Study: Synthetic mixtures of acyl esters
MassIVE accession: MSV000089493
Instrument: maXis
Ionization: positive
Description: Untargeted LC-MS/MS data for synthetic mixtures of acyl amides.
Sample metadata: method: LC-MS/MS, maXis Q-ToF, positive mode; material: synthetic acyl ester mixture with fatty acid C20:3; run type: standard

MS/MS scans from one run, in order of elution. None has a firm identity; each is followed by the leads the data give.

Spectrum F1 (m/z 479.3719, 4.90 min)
pico 145.1003 intens. 100; pico 147.1158 intens. 66; pico 148.1192 intens. 12; pico 149.0952 intens. 53 [C10H13O+]; pico 149.1323 intens. 17; pico 151.1094 intens. 11; pico 153.1265 intens. 17 [C10H17O+]; pico 159.1169 intens. 17 [C12H15+]; pico 161.1320 intens. 42; pico 163.1120 intens. 71 [C11H15O+]; pico 163.1494 intens. 12; pico 165.1275 intens. 70 [C11H17O+]; pico 171.1161 intens. 38 [C13H15+]; pico 173.1302 intens. 11; pico 175.1457 intens. 44; pico 177.1267 intens. 9 [C12H17O+]; pico 181.1223 intens. 26 [C11H17O2+]; pico 185.1314 intens. 37 [C14H17+]; pico 186.1374 intens. 14; pico 189.1263 intens. 97 [C13H17O+]; pico 189.1654 intens. 10; pico 203.1432 intens. 33 [C14H19O+]; pico 205.1571 intens. 83; pico 206.1601 intens. 14; pico 207.1384 intens. 46 [C13H19O2+]; pico 208.1408 intens. 11; pico 221.1523 intens. 11 [C14H21O2+]; pico 237.2199 intens. 14 [C16H29O+]; pico 245.2250 intens. 15 [C18H29+]; pico 303.2341 intens. 11; pico 401.3416 intens. 17 [C27H45O2+ (C2H6O3 lost)]; pico 419.3522 intens. 13 [C27H47O3+ (C2H4O2 lost)]; pico 425.3392 intens. 13 [C29H45O2+ (3 H2O lost)]; pico 443.3563 intens. 18; pico 444.3570 intens. 11; pico 477.3522 intens. 17
Interpretation: Tentative composition C29H51O5+. Confidence 0.61.

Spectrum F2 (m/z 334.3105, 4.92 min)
pico 145.0998 intens. 29; pico 147.1163 intens. 40; pico 149.0959 intens. 20 [C10H13O+ (C12H27N lost)]; pico 149.1322 intens. 35; pico 151.1487 intens. 14 [C11H19+ (C11H21NO lost)]; pico 154.1225 intens. 41 [C9H16NO+ (C13H24 lost)]; pico 156.1380 intens. 100 [C9H18NO+ (C13H22 lost)]; pico 157.1421 intens. 11; pico 159.1158 intens. 15 [C12H15+ (C10H25NO lost)]; pico 161.1311 intens. 13; pico 163.1106 intens. 13 [C11H15O+ (C11H25N lost)]; pico 163.1465 intens. 21; pico 165.1625 intens. 11 [C12H21+ (C10H19NO lost)]; pico 168.1371 intens. 38 [C10H18NO+ (C12H22 lost)]; pico 170.1529 intens. 74 [C10H20NO+ (C12H20 lost)]; pico 171.1583 intens. 11; pico 173.1311 intens. 14; pico 182.1545 intens. 37 [C11H20NO+ (C11H20 lost)]; pico 184.1691 intens. 63 [C11H22NO+ (C11H18 lost)]; pico 187.1485 intens. 12; pico 189.1627 intens. 12 [C14H21+ (C8H19NO lost)]; pico 191.1794 intens. 13 [C14H23+ (C8H17NO lost)]; pico 196.1685 intens. 27 [C12H22NO+ (C10H18 lost)]; pico 198.1847 intens. 27 [C12H24NO+ (C10H16 lost)]; pico 205.1961 intens. 19; pico 210.1837 intens. 25; pico 212.2000 intens. 16 [C13H26NO+ (C9H14 lost)]; pico 224.2011 intens. 20 [C14H26NO+ (C8H14 lost)]; pico 238.2170 intens. 22 [C15H28NO+ (C7H12 lost)]; pico 240.2321 intens. 13 [C15H30NO+ (C7H10 lost)]; pico 247.2422 intens. 14 [C18H31+ (C4H9NO lost)]; pico 252.2313 intens. 15 [C16H30NO+ (C6H10 lost)]; pico 254.2465 intens. 13 [C16H32NO+ (C6H8 lost)]; pico 268.2614 intens. 13; pico 289.2534 intens. 31; pico 334.3106 intens. 70 [C22H40NO+ precursor]
Interpretation: Tentative composition C22H40NO+. Confidence 0.87.

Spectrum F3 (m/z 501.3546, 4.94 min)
pico 147.0842 intens. 1; pico 149.0986 intens. 1; pico 151.1110 intens. 3; pico 153.1277 intens. 2 [C10H17O+]; pico 155.0849 intens. 1 [C12H11+]; pico 157.1027 intens. 2; pico 159.1161 intens. 2 [C12H15+]; pico 163.1127 intens. 2; pico 163.1471 intens. 1; pico 171.1111 intens. 1; pico 173.1335 intens. 2; pico 175.1042 intens. 1; pico 175.1468 intens. 1; pico 177.0891 intens. 2 [C9H14NaO2+]; pico 177.1264 intens. 1 [C12H17O+]; pico 179.1069 intens. 2 [C11H15O2+]; pico 181.0849 intens. 2 [C10H13O3+]; pico 181.1201 intens. 1 [C9H18NaO2+]; pico 183.1029 intens. 1; pico 187.1073 intens. 2; pico 197.1144 intens. 1; pico 205.1562 intens. 2 [C12H22NaO+]; pico 219.1381 intens. 1 [C14H19O2+]; pico 221.1144 intens. 31 [C11H18NaO3+]; pico 222.1180 intens. 4; pico 235.0948 intens. 3; pico 249.1824 intens. 2 [C14H26NaO2+]; pico 303.2299 intens. 3 [C18H32NaO2+ (C11H18O3 lost)]; pico 304.2405 intens. 1; pico 343.2238 intens. 23 [C20H32NaO3+ (C9H18O2 lost)]; pico 344.2305 intens. 7 [C20H33NaO3+•]; pico 345.2485 intens. 1; pico 431.2761 intens. 4 [C24H40NaO5+ (C5H10 lost)]; pico 463.3382 intens. 1; pico 499.3401 intens. 23; pico 501.3548 intens. 100 [C29H50NaO5+ precursor]
Interpretation: Tentative composition C29H50NaO5+. Confidence 0.53.
